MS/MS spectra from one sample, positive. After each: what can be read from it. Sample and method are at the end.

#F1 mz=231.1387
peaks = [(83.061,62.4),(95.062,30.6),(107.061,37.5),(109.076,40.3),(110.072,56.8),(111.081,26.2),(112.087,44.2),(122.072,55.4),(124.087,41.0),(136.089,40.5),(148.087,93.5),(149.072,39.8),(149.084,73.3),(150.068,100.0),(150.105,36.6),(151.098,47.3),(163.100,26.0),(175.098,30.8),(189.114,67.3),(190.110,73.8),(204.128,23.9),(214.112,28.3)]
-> Neutral losses: NH3 to 214.112, HCN to 204.128. Small ions: 124.087 C6H10N3+, 112.087 C5H10N3+, 111.081 C7H11O+, 110.072 C5H8N3+, 109.076 C6H9N2+, 83.061 C4H7N2+. No formula scored well. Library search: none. RT 7.3 min.

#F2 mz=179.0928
peaks = [(95.061,25.7,"C5H7N2+ (C3H4N2O lost)"),(96.056,8.3,"C4H6N3+ (C4H5NO lost)"),(97.077,13.3,"C5H9N2+ (C3H2N2O lost)"),(109.076,7.1,"C6H9N2+ (C2H2N2O lost)"),(110.072,23.5,"C5H8N3+ (C3H3NO lost)"),(111.092,11.3,"C6H11N2+ (C2N2O lost)"),(112.087,14.3,"C5H10N3+ (C3HNO lost)"),(116.972,19.8),(120.056,6.4,"C6H6N3+ (C2H5NO lost)"),(121.076,7.7,"C7H9N2+ (CH2N2O lost)"),(122.072,10.0,"C6H8N3+ (C2H3NO lost)"),(136.087,22.7,"C7H10N3+ (HNCO lost)"),(137.082,100.0,"C6H9N4+ (C2H2O lost)"),(137.106,7.0),(138.102,25.5),(139.062,8.3,"C5H7N4O+ (C3H4 lost)"),(139.098,14.0),(139.988,7.6),(161.082,7.6,"C8H9N4+ (H2O lost)"),(162.102,10.6),(163.097,7.1),(179.093,22.3,"C8H11N4O+ precursor")]
-> Ion C8H11N4O+, likely [M+H]+ of C8H10N4O; structure open. RT 7.2 min.

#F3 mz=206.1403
peaks = [(95.061,31.8,"C5H7N2+"),(97.077,37.8,"C5H9N2+"),(109.077,36.5,"C6H9N2+ (C4H7N3 lost)"),(110.072,44.6,"C5H8N3+ (C5H8N2 lost)"),(112.087,52.9,"C5H10N3+ (C5H6N2 lost)"),(115.964,76.7),(122.071,38.0,"C6H8N3+ (C4H8N2 lost)"),(123.093,30.2),(124.087,62.3,"C6H10N3+ (C4H6N2 lost)"),(133.975,31.5),(136.087,27.6,"C7H10N3+ (C3H6N2 lost)"),(137.082,84.4,"C6H9N4+ (C4H7N lost)"),(148.087,55.0,"C8H10N3+ (C2H6N2 lost)"),(150.105,28.2),(161.082,40.4,"C8H9N4+ (C2H7N lost)"),(163.098,44.1,"C8H11N4+ (C2H5N lost)"),(164.095,41.8),(164.120,31.7),(165.113,73.9,"C8H13N4+ (C2H3N lost)"),(179.093,31.8),(189.113,39.9,"C10H13N4+ (NH3 lost)"),(206.140,100.0,"C10H16N5+ precursor")]
-> Ion formula probably C10H16N5+. RT 7.2 min.

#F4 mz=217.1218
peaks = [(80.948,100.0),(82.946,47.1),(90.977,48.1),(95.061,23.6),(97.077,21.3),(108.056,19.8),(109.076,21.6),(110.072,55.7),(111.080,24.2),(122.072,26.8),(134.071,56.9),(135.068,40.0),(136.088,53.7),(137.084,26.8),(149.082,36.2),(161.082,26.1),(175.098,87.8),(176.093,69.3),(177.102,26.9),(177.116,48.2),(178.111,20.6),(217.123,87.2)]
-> Ion formula probably C14H17O2+. May be an in-source fragment. Much of the strong signal is not assigned to this ion. RT 7.2 min.

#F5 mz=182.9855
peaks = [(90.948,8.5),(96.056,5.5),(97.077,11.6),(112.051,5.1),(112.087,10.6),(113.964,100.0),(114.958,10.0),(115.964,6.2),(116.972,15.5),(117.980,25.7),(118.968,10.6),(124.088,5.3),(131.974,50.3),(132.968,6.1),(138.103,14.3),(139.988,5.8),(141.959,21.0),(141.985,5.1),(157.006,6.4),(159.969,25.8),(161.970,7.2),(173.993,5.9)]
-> Likely inorganic or metal-containing ion. RT 7.3 min.

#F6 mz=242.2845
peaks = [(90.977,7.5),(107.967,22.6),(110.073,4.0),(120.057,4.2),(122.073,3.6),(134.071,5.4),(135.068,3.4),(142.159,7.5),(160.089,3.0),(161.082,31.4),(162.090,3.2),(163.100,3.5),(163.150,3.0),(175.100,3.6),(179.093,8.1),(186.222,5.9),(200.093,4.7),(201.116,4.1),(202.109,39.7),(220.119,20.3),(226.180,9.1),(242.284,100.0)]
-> Ion formula probably C16H36N+. Much of the strong signal is not assigned to this ion. RT 7.2 min.

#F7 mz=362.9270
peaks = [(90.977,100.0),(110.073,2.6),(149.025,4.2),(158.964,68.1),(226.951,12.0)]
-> Probably not a sample metabolite as such: salt cluster ion, C5H5O10Na6+. RT 7.3 min.

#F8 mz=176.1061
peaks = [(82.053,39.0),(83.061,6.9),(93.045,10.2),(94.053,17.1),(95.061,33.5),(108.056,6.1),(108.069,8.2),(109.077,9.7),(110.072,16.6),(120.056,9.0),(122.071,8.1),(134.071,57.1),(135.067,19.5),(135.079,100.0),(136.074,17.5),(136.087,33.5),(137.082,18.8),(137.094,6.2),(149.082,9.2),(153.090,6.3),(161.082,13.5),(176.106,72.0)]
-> Small ions: 134.071 C7H8N3+, 122.071 C6H8N3+, 120.056 C6H6N3+, 110.072 C5H8N3+, 109.077 C6H9N2+, 108.056 C5H6N3+. No formula scored well. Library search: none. RT 7.3 min.

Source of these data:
Listed for the study as a whole: Homo sapiens, environmental samples
Mass spectrometer: Orbitrap (Q-Exactive)
Study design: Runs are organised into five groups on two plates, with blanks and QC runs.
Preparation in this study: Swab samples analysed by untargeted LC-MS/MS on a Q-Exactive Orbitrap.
This injection: material: swab
